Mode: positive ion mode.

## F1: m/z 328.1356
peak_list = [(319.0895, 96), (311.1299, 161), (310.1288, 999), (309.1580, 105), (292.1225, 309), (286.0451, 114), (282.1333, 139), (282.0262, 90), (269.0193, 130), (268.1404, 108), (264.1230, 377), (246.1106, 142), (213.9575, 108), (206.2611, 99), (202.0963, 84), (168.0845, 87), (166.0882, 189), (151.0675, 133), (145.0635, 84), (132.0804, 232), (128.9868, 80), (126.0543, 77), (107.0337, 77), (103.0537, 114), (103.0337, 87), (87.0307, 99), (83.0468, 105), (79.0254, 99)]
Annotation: Low-mass fragments fit 132.0804 C9H10N+, 103.0537 C8H7+. No formula scored well. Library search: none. Observed at 0.7 min.

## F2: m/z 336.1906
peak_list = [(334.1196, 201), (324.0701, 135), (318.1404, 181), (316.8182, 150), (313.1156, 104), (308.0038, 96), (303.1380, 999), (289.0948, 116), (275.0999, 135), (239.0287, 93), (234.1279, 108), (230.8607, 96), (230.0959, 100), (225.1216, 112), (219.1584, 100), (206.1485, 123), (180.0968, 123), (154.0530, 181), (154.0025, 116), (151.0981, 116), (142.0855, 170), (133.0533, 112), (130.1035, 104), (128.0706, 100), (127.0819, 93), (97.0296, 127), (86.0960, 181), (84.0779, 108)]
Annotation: Low-mass fragments fit 128.0706 C6H10NO2+, 86.0960 C5H12N+. Possible markers: 86.0960 (leucine or isoleucine immonium). No formula scored well. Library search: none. Observed at 2.2 min.

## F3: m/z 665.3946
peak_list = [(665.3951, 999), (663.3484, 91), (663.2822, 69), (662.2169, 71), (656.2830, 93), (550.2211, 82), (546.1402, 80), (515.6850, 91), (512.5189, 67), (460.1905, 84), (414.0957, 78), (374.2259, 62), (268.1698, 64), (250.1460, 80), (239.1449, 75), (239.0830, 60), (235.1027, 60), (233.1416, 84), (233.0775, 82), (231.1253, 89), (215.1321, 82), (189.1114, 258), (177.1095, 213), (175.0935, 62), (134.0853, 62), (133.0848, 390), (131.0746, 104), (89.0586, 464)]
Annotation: Tentative composition C29H61O16+. This ion alone may not settle the call. Observed at 2.9 min.

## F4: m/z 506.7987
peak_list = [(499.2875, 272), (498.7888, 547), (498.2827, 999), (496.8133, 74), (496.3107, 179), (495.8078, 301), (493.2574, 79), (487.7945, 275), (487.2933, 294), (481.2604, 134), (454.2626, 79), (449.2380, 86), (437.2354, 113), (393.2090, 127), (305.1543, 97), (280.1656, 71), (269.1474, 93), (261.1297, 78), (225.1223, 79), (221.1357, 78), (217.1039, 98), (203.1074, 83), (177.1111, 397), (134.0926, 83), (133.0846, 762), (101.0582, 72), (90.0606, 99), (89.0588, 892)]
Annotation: Low-mass fragments fit 89.0588 C4H9O2+. Possible markers: 89.0588 (polyethylene glycol unit). No formula scored well. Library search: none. Observed at 3.3 min.

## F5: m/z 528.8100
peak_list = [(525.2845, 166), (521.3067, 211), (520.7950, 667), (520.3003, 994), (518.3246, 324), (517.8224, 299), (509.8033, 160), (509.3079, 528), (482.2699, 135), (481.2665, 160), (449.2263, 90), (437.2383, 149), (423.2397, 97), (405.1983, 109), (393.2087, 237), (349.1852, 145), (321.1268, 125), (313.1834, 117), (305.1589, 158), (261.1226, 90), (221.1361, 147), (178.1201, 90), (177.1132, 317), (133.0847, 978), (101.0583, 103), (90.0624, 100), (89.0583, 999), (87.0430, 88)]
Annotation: Low-mass fragments fit 87.0430 C4H7O2+. No formula scored well. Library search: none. Observed at 3.3 min.

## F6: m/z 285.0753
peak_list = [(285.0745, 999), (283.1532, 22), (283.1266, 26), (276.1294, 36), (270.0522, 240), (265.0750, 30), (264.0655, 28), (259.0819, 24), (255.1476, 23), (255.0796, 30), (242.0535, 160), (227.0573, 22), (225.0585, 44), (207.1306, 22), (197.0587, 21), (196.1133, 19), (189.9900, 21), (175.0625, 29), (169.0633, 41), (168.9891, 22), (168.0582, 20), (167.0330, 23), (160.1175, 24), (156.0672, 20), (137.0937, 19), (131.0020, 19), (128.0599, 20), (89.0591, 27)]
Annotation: Likely formula C16H12O5 ([M+H]+, ion C16H13O5+). Observed at 3.6 min.

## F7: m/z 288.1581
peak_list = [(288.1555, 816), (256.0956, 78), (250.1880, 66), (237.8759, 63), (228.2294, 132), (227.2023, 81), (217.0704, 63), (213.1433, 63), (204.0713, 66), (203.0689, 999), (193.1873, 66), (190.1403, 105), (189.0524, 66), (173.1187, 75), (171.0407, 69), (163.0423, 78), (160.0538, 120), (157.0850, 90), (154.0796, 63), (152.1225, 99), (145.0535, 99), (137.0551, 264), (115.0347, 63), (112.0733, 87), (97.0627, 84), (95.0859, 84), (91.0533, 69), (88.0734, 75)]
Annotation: Low-mass fragments fit 95.0859 C7H11+, 91.0533 C7H7+. No formula scored well. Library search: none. Observed at 4.3 min.

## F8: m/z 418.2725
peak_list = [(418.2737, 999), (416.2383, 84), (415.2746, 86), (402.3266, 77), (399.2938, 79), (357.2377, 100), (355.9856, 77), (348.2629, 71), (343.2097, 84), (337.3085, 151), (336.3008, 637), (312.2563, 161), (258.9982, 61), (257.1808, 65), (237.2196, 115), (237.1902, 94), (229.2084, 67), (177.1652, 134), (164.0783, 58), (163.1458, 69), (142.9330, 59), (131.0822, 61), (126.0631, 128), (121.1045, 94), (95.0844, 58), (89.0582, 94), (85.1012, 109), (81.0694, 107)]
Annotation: Low-mass fragments fit 85.1012 C6H13+, 81.0694 C6H9+. No formula scored well. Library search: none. Observed at 5.7 min.

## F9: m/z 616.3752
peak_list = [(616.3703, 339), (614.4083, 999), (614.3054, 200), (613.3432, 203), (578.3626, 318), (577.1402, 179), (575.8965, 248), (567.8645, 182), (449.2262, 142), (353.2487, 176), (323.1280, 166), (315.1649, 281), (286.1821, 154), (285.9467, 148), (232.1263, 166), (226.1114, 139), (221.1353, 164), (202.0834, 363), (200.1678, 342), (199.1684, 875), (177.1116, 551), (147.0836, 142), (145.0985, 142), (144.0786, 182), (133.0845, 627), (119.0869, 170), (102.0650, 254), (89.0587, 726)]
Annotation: Low-mass fragments fit 102.0650 C3H8N3O+, 89.0587 C4H9O2+. Possible markers: 89.0587 (polyethylene glycol unit). No formula scored well. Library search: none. Observed at 6.1 min.

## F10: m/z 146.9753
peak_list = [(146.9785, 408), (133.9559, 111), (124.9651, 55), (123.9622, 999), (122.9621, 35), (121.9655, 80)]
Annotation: Likely inorganic or metal-containing ion. (p = 0.80). Observed at 10.5 min.

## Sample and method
Organism or sample type: Homo sapiens
Mass spectrometer: maXis
Study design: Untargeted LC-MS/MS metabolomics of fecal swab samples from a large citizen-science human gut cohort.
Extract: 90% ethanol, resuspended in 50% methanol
Clinical group: unhealthy (not otherwise specified)
Material: feces
Project: AmericanGut3K dataset
Accession: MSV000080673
